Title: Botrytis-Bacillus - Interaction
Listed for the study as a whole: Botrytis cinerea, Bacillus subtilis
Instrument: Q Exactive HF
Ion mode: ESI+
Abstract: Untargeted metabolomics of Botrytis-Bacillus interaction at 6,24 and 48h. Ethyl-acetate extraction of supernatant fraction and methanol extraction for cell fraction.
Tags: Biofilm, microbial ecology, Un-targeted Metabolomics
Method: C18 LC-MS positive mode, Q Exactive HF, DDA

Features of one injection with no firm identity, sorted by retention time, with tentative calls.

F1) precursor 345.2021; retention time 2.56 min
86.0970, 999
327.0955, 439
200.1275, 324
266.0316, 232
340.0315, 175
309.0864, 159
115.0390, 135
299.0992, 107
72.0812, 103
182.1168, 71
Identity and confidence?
Best ion formula, uncertain: C16H29N2O6+.

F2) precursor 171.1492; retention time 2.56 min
89.0714, 999 = C3H9N2O+ (loss of C6H10)
72.0450, 899 = C3H6NO+ (loss of C6H13N)
171.1492, 895 = precursor
83.0861, 256 = C6H11+ (loss of C3H8N2O)
100.1123, 128 = C6H14N+ (loss of C3H5NO)
55.0549, 98 = C4H7+
153.0005, 95
148.0106, 35
Identity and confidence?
C9H19N2O+; most likely C9H18N2O as [M+H]+. No structure assigned.
Chance of each structure for C9H18N2O [M+H]+: 3-Cyclohexyl-1,1-dimethylurea, CN(C)C(=O)NC1CCCCC1: 28%; other: 72%

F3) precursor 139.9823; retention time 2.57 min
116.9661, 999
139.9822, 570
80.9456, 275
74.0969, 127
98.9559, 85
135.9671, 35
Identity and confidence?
Reads as inorganic or metal-containing ion.
